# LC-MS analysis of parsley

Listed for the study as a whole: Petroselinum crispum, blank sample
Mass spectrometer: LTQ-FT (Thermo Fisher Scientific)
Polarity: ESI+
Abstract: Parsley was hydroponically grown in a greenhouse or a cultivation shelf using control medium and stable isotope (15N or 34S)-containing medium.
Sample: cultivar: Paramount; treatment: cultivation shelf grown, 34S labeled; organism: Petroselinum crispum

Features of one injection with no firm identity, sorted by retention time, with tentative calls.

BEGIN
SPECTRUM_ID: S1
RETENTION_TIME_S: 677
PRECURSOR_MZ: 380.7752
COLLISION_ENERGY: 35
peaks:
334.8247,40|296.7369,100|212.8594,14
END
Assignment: Reads as inorganic or metal-containing ion. (p = 0.65)

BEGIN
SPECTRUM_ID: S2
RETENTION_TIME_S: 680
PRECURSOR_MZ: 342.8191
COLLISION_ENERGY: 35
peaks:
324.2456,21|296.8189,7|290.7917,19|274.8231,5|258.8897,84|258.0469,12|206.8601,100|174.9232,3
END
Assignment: Reads as inorganic or metal-containing ion. (p = 0.65)

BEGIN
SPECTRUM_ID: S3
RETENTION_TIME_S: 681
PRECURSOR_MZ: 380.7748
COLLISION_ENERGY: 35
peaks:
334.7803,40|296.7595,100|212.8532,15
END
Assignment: Reads as inorganic or metal-containing ion. A better scan would help confirm this. (p = 0.78)

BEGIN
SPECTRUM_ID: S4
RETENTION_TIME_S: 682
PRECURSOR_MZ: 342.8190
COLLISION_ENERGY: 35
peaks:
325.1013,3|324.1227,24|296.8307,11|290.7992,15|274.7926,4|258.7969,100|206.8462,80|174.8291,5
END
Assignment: Reads as inorganic or metal-containing ion. (p = 0.65)

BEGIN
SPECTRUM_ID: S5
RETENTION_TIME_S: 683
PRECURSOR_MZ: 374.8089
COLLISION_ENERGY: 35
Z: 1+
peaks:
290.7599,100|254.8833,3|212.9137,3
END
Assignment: Reads as inorganic or metal-containing ion. (p = 0.65)

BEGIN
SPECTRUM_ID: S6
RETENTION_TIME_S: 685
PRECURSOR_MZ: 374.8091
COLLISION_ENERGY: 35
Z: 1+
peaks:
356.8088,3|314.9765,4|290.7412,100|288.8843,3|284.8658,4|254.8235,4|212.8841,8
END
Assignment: Reads as inorganic or metal-containing ion. (p = 0.65)

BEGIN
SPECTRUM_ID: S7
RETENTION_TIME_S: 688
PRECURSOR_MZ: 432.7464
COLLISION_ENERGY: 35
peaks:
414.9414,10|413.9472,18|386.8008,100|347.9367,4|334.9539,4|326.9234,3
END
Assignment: Reads as inorganic or metal-containing ion. (p = 0.65)

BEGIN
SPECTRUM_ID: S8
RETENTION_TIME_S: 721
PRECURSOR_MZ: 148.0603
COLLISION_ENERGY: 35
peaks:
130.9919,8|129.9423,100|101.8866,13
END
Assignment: Best ion formula, uncertain: C5H10NO4+. Some main peaks are unassigned, so the spectrum may be mixed.

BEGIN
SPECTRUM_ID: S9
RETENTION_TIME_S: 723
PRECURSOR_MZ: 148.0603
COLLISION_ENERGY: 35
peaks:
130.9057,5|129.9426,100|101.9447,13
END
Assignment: Best ion formula, uncertain: C5H10NO4+. Some main peaks are unassigned, so the spectrum may be mixed. The spectrum may be mixed.

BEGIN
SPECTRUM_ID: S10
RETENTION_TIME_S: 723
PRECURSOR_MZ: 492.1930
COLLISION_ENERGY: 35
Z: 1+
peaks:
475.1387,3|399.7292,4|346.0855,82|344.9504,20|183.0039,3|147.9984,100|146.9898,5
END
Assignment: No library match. Formula: undetermined.

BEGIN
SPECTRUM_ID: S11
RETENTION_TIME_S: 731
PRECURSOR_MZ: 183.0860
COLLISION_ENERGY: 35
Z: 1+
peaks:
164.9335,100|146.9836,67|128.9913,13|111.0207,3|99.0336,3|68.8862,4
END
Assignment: Best ion formula, uncertain: C6H15O6+. Some main peaks are unassigned, so the spectrum may be mixed.

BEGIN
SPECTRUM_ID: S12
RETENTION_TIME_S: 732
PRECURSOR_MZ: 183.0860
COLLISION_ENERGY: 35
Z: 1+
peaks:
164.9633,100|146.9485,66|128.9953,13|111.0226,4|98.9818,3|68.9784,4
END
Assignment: Best ion formula, uncertain: C6H15O6+. Some main peaks are unassigned, so the spectrum may be mixed.

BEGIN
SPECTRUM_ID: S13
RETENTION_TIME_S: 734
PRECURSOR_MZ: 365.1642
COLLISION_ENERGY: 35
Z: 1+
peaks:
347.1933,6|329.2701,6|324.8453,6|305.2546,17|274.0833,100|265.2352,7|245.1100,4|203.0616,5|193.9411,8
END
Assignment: Best ion formula, uncertain: C12H29O12+. This ion alone may not settle the call. Some main peaks are unassigned, so the spectrum may be mixed.

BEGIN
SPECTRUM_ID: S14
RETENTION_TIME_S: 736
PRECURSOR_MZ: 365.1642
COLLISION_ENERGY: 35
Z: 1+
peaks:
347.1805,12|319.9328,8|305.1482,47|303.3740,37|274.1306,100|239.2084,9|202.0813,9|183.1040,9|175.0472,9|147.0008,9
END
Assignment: Best ion formula, uncertain: C12H29O12+. This ion alone may not settle the call. Some main peaks are unassigned, so the spectrum may be mixed.

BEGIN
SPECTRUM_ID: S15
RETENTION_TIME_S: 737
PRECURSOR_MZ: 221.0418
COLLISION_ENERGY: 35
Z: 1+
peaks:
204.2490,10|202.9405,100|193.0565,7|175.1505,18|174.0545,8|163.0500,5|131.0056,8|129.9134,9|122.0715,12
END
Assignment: Best ion formula, uncertain: C6H14KO6+. This ion alone may not settle the call. Some main peaks are unassigned, so the spectrum may be mixed.

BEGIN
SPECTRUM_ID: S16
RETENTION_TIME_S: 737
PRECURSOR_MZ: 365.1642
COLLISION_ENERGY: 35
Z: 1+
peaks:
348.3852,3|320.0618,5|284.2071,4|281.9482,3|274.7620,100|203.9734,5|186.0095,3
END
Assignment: Best ion formula, uncertain: C12H29O12+. This ion alone may not settle the call. Some main peaks are unassigned, so the spectrum may be mixed.

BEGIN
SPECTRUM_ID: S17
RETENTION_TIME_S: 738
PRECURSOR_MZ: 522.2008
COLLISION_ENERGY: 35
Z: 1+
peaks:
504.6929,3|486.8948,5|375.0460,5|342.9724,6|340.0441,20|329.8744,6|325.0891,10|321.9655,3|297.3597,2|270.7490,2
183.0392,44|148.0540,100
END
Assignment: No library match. Formula: undetermined.

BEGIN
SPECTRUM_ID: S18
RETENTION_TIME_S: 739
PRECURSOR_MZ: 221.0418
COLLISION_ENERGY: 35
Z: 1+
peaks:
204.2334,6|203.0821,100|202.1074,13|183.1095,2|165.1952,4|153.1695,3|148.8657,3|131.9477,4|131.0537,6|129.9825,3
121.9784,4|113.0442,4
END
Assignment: Best ion formula, uncertain: C6H14KO6+. This ion alone may not settle the call. Some main peaks are unassigned, so the spectrum may be mixed.

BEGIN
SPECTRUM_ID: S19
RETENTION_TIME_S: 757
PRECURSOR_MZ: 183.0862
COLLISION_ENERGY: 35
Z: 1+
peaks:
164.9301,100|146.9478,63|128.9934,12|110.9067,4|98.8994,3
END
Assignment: Best ion formula, uncertain: C6H15O6+. A better scan would help confirm this. Some main peaks are unassigned, so the spectrum may be mixed.
